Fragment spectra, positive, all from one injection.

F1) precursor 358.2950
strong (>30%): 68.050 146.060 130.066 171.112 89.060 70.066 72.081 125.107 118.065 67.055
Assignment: Ion formula probably C20H40NO4+. A better scan would help confirm this. Estimated probability 0.81. Elutes at 3.7 min.
Assigned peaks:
67.055 = C5H7+

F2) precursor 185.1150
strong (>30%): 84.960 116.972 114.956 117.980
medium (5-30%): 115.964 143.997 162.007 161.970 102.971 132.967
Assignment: Reads as inorganic or metal-containing ion. A better scan would help confirm this. Estimated probability 0.78. Elutes at 3.7 min.

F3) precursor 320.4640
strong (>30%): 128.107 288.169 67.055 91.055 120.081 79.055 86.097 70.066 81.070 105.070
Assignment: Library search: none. No formula scored well. Small ions: 120.081 C8H10N+, 105.070 C8H9+, 91.055 C7H7+, 86.097 C5H12N+, 81.070 C6H9+, 79.055 C6H7+, 70.066 C4H8N+, 67.055 C5H7+. Often a marker: 120.081 (phenylalanine immonium), 91.055 (benzyl or tropylium), 86.097 (leucine or isoleucine immonium); isomers are possible. Elutes at 3.7 min.

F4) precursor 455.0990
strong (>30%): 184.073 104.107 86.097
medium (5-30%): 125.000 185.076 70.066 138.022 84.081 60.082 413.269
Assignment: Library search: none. No formula scored well. Small ions: 104.107 C5H14NO+, 86.097 C5H12N+, 84.081 C5H10N+, 70.066 C4H8N+, 60.082 C3H10N+. Often a marker: 104.107 (choline); isomers are possible. Elutes at 3.7 min.

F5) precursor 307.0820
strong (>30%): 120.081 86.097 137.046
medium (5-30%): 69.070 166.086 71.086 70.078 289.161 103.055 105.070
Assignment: Ion formula probably C16H11N4O3+. This spectrum alone may not be enough to confirm it. Elutes at 3.7 min.

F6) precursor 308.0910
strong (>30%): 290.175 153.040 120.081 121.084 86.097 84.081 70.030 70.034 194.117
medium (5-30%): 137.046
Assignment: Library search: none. No formula scored well. Small ions: 120.081 C8H10N+, 86.097 C5H12N+, 84.081 C5H10N+. Often a marker: 120.081 (phenylalanine immonium), 86.097 (leucine or isoleucine immonium), 84.081 (lysine or pipecolate immonium); isomers are possible. Elutes at 3.7 min.

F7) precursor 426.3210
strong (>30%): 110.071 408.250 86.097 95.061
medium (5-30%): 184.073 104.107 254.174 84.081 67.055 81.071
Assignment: Ion formula probably C24H44NO5+. This spectrum alone may not be enough to confirm it. Elutes at 3.7 min.

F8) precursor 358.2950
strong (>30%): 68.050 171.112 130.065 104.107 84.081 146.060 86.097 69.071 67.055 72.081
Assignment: Ion formula probably C20H40NO4+. Estimated probability 0.58. Elutes at 3.7 min.
Assigned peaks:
67.055 = C5H7+
69.071 = C5H9+

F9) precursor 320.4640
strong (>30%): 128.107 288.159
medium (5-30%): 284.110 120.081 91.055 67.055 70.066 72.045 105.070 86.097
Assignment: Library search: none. No formula scored well. Small ions: 105.070 C8H9+, 91.055 C7H7+, 86.097 C5H12N+, 72.045 C3H6NO+, 70.066 C4H8N+, 67.055 C5H7+. Often a marker: 91.055 (benzyl or tropylium); isomers are possible. Elutes at 3.8 min.

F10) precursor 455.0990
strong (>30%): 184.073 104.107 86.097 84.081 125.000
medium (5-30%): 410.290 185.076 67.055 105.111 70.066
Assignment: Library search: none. No formula scored well. Small ions: 104.107 C5H14NO+, 86.097 C5H12N+, 84.081 C5H10N+, 70.066 C4H8N+, 67.055 C5H7+. Often a marker: 104.107 (choline), 84.081 (lysine or pipecolate immonium); isomers are possible. Elutes at 3.8 min.

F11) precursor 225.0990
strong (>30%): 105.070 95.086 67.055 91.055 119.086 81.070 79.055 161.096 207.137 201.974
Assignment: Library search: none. Formula candidates: C9H13N4O3+, score 0.23. Small ions: 105.070 C8H9+, 95.086 C7H11+, 91.055 C7H7+, 81.070 C6H9+, 79.055 C6H7+, 67.055 C5H7+. Often a marker: 91.055 (benzyl or tropylium); isomers are possible. Elutes at 3.8 min.

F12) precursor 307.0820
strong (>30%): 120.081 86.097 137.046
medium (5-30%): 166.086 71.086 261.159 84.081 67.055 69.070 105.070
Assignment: Ion formula probably C16H11N4O3+. This spectrum alone may not be enough to confirm it. Elutes at 3.8 min.

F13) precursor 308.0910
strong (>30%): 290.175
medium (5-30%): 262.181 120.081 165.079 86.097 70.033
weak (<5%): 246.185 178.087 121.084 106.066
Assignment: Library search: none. No formula scored well. Small ions: 120.081 C8H10N+, 86.097 C5H12N+. Elutes at 3.8 min.

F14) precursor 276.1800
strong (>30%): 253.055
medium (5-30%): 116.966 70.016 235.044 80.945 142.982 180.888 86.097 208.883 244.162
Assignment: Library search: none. No formula scored well. Small ions: 86.097 C5H12N+. Elutes at 3.8 min.

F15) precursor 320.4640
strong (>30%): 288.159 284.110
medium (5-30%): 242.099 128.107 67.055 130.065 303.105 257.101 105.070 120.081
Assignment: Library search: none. No formula scored well. Small ions: 120.081 C8H10N+, 105.070 C8H9+, 67.055 C5H7+. Elutes at 3.8 min.

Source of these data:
Source: Papio
Instrument: Q Exactive
Preparation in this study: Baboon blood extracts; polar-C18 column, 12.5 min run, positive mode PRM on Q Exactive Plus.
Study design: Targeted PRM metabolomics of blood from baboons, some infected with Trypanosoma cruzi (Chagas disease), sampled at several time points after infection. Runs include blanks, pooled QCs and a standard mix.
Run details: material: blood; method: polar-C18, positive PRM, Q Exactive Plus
Study: Massive UTEP BB Pos PRM 04192019
